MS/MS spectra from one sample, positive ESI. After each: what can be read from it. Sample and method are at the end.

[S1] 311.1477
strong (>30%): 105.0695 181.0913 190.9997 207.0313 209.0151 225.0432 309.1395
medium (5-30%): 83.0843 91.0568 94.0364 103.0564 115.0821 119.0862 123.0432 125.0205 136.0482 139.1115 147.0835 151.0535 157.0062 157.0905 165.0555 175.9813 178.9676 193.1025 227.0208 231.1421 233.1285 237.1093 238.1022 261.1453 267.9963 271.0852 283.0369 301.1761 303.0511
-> Ion formula probably C14H24NaO6+. This spectrum alone may not be enough to confirm it. Some main peaks are unassigned, so the spectrum may be mixed. Observed at 5.7 min.

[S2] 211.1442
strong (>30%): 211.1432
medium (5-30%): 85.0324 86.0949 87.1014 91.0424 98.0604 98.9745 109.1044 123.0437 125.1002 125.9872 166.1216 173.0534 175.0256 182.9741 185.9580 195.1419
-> Ion formula probably C11H19N2O2+. A better scan would help confirm this. Some main peaks are unassigned, so the spectrum may be mixed. Observed at 5.8 min.

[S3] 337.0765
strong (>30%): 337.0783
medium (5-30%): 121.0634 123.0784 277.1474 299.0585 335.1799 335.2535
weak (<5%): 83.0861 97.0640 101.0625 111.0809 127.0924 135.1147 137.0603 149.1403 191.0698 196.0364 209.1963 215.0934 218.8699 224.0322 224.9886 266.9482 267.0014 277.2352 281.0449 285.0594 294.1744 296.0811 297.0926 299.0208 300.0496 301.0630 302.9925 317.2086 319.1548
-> Low-mass fragments fit 111.0809 C7H11O+, 83.0861 C6H11+. Observed at 5.6 min.

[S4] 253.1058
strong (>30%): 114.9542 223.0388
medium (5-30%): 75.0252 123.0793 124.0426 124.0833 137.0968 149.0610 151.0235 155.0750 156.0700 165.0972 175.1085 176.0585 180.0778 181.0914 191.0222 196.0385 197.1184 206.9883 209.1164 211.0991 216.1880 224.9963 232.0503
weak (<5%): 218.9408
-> Precursor loses CO2 to 209.1164. Low-mass fragments fit 137.0968 C9H13O+. Observed at 5.8 min.

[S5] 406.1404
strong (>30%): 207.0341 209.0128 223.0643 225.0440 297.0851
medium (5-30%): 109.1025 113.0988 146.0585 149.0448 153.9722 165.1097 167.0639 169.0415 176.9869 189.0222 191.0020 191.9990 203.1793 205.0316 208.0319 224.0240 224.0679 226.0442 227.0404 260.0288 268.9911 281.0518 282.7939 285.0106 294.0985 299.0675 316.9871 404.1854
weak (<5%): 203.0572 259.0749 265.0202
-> Reads as siloxane background ion. Observed at 5.7 min.

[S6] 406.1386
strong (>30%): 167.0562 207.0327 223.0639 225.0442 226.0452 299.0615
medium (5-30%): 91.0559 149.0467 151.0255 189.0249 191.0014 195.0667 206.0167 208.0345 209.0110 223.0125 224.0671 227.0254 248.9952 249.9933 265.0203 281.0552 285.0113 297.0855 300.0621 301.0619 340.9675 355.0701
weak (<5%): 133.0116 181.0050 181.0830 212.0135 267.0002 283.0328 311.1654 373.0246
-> Reads as siloxane background ion. Observed at 5.7 min.

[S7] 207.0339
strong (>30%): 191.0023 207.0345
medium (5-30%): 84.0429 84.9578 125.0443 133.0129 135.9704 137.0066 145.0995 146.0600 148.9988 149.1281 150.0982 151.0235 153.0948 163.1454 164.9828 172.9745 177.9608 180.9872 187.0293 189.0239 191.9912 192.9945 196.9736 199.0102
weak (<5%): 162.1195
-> Precursor loses H2O to 189.0239. Observed at 5.8 min.

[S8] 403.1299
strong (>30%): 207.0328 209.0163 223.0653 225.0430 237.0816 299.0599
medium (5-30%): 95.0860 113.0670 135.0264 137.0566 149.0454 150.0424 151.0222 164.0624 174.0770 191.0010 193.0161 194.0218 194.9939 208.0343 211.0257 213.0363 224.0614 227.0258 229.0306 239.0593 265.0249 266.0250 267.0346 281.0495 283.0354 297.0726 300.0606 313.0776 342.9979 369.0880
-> Precursor loses C6H12O6 to 223.0653. Low-mass fragments fit 95.0860 C7H11+. Observed at 5.8 min.

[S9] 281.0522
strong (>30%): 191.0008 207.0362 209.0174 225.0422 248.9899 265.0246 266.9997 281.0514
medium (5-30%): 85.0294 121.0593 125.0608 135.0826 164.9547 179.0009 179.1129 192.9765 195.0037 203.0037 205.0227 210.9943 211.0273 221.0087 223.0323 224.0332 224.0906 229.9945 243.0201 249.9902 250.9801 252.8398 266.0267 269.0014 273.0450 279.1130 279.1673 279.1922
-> Precursor loses C6H6 to 203.0037. Low-mass fragments fit 85.0294 C4H5O2+. Observed at 5.6 min.

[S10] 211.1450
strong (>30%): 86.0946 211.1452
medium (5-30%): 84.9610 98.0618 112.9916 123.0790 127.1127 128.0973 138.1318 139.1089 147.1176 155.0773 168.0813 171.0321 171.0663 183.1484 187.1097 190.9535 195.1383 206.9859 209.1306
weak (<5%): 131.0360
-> Ion formula probably C11H19N2O2+. Observed at 5.9 min.

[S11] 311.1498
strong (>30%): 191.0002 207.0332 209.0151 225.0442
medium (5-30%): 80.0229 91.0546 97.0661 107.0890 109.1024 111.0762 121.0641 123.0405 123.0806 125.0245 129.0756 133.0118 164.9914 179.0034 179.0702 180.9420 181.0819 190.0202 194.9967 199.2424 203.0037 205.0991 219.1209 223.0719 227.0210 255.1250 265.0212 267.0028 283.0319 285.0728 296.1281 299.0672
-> Low-mass fragments fit 125.0245 C6H5O3+, 109.1024 C8H13+, 91.0546 C7H7+. Observed at 5.6 min.

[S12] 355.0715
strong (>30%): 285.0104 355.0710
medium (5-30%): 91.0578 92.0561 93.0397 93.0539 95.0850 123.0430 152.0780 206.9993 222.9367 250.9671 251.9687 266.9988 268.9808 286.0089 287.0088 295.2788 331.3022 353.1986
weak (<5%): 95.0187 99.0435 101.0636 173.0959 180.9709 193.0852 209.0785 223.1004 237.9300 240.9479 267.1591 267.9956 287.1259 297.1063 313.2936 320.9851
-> Low-mass fragments fit 95.0850 C7H11+, 93.0539 C3H9O3+. Observed at 5.8 min.

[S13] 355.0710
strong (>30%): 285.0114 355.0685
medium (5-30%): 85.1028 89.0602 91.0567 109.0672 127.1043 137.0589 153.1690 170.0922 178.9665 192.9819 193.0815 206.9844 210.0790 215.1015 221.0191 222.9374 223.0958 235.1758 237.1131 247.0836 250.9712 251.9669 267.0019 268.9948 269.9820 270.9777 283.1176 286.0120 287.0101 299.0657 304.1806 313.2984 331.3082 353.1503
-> Low-mass fragments fit 170.0922 C7H12N3O2+, 89.0602 C4H9O2+. Observed at 5.9 min.

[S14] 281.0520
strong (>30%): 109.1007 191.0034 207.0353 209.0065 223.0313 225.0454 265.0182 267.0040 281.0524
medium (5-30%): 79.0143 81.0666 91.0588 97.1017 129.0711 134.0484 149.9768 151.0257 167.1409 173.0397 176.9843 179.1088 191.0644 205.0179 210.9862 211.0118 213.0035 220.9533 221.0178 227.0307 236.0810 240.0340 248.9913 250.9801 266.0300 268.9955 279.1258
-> Unassigned. Observed at 5.7 min.

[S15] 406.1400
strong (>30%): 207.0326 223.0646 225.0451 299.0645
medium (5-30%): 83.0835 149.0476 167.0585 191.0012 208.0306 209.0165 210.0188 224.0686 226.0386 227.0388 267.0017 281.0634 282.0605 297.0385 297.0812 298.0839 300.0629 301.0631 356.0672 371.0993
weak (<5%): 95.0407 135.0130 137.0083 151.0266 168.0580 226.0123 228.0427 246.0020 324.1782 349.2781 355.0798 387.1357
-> Reads as siloxane background ion. Observed at 5.7 min.

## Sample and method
Sample origin: Eggerthella lenta
Instrument: maXis
Preparation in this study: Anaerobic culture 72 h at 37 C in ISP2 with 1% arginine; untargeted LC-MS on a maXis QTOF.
Sample metadata: medium: ISP2 with 1% arginine; method: maXis; strain: CC86D54; setting: anaerobic, 37 C; time: 72 h
Dataset: UCSF E lenta cultures of 30 isolates
Tags: culture
